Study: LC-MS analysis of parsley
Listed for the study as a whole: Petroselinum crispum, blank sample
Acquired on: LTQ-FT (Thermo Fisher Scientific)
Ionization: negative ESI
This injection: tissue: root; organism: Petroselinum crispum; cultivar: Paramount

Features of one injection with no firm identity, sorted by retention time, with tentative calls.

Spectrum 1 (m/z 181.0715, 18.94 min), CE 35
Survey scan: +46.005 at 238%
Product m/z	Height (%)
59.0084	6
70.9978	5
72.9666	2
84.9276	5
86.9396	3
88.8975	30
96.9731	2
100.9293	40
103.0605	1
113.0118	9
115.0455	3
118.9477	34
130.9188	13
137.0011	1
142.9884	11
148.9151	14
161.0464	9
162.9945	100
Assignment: Tentative composition C6H13O6-. Much of the strong signal is not assigned to this ion.

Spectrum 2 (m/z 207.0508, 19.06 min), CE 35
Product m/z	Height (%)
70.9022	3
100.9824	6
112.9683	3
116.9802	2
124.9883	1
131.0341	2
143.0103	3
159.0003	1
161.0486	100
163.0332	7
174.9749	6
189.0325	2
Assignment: Tentative composition C7H11O7-. This ion alone may not settle the call. The spectrum may be mixed.

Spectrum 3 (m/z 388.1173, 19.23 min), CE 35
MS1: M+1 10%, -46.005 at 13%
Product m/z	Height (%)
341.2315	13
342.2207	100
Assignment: Tentative composition C13H23O13-. What was isolated is the M+1 isotope of that ion.

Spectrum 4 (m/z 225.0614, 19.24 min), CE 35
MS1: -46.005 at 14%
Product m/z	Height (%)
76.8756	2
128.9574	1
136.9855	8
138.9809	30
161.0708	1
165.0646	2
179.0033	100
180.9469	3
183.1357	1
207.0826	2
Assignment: Tentative composition C7H13O8-. This scan alone may not settle the call. Much of the strong signal is not assigned to this ion.

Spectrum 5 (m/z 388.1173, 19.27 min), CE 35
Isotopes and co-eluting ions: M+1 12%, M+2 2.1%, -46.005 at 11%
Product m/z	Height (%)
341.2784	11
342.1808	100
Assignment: Tentative composition C13H23O13-. What was isolated is the M+1 isotope of that ion.

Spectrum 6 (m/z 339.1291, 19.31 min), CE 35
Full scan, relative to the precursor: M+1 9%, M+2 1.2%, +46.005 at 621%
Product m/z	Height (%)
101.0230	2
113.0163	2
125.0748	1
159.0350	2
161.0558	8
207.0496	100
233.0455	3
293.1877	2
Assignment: Tentative composition C13H23O10-. This ion alone may not settle the call.

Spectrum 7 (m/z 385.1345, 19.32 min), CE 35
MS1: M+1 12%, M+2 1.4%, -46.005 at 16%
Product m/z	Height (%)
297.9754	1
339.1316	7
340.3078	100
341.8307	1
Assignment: Tentative composition C14H25O12-. Much of the strong signal is not assigned to this ion.

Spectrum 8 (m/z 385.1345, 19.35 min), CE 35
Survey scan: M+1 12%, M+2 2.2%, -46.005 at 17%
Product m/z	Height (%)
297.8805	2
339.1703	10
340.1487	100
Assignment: Tentative composition C14H25O12-. This scan alone may not settle the call. Much of the strong signal is not assigned to this ion.

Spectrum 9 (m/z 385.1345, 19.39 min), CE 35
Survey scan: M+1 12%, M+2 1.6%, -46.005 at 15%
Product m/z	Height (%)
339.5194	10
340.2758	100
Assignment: Tentative composition C14H25O12-. This scan alone may not settle the call. Much of the strong signal is not assigned to this ion.

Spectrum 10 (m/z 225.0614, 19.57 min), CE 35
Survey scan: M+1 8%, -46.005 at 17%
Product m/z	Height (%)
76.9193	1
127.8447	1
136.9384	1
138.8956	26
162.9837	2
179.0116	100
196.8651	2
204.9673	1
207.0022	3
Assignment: Tentative composition C7H13O8-. Much of the strong signal is not assigned to this ion.

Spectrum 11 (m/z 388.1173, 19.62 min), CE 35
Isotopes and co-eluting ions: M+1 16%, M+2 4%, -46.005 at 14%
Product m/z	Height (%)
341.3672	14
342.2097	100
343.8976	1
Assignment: Tentative composition C13H23O13-. What was isolated is the M+1 isotope of that ion.

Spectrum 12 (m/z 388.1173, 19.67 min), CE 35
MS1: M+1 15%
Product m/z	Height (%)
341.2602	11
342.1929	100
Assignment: Tentative composition C13H23O13-. What was isolated is the M+1 isotope of that ion.

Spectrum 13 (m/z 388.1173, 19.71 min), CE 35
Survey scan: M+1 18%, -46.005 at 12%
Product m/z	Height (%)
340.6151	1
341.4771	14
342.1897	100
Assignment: Tentative composition C13H23O13-. What was isolated is the M+1 isotope of that ion.

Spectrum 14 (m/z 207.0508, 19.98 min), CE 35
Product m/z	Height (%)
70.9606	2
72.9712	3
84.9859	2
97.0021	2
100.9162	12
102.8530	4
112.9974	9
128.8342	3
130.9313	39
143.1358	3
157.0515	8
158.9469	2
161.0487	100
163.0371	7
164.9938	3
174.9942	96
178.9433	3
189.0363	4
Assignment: Tentative composition C7H11O7-. Much of the strong signal is not assigned to this ion.

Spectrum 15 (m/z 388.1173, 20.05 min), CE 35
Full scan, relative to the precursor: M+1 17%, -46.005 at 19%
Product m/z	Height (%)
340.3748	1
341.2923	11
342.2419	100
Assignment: Tentative composition C13H23O13-. What was isolated is the M+1 isotope of that ion.

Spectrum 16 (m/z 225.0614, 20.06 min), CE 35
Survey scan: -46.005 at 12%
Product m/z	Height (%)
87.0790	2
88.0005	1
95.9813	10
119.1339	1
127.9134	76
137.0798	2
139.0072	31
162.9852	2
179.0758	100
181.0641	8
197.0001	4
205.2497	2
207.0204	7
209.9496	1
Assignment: Tentative composition C7H13O8-. This scan alone may not settle the call. Much of the strong signal is not assigned to this ion.

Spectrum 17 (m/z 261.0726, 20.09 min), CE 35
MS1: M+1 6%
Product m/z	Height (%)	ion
145.1240	2
225.0731	5
243.0390	100	C9H9NO7-•
Assignment: Tentative composition C9H13N2O7-. This scan alone may not settle the call. Confidence 0.71.
Structure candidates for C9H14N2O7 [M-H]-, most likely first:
  Glutamylaspartate, NC(CCC(=O)NC(CC(=O)O)C(=O)O)C(=O)O: 0.11
  NC(CCC(=O)O)C(=O)NC(CC(=O)O)C(=O)O: 0.04
  Asp-Glu, NC(CC(=O)O)C(=O)NC(CCC(=O)O)C(=O)O: 0.04
  other: 0.81

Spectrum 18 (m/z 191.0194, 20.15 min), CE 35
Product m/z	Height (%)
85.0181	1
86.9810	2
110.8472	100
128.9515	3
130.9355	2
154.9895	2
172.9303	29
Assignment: Tentative composition C6H7O7-. Much of the strong signal is not assigned to this ion. The spectrum may be mixed.

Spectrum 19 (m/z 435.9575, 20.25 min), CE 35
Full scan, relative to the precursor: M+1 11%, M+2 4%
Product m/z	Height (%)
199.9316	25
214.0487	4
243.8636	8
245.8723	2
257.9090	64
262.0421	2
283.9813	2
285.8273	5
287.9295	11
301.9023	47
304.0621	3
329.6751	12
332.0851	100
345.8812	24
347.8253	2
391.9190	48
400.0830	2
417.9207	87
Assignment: Reads as inorganic or metal-containing ion. Confidence 0.65.

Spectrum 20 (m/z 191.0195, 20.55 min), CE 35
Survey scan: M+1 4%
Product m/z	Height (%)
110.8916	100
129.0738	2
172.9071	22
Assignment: Tentative composition C6H7O7-. This scan alone may not settle the call. Much of the strong signal is not assigned to this ion.

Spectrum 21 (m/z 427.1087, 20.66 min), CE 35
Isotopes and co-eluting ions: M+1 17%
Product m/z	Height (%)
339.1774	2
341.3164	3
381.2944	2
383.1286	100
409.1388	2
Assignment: Tentative formulas, best first: C26H20O4P-, score 0.16. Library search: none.

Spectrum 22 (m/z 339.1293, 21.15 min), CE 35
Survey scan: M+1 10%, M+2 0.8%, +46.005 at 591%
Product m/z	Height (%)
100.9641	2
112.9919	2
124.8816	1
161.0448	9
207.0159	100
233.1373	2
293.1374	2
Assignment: Tentative formulas, best first: C14H19N4O6-, score 0.13. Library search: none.

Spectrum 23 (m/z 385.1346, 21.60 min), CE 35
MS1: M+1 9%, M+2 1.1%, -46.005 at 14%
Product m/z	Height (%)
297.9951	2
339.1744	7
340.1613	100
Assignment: Tentative composition C14H25O12-. This ion alone may not settle the call. Much of the strong signal is not assigned to this ion.

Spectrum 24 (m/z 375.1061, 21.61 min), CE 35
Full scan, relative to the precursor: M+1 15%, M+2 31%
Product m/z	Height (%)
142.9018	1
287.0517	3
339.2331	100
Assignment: Tentative composition C13H24ClO10-. This ion alone may not settle the call. Much of the strong signal is not assigned to this ion.

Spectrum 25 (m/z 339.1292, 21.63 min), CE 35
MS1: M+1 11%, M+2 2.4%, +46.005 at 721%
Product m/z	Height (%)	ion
101.0143	2
113.0034	2
125.1076	2
161.0199	7
207.0509	100	C7H11O7-
233.1956	2
293.2077	1
Assignment: Tentative composition C13H23O10-. Confidence 0.65.
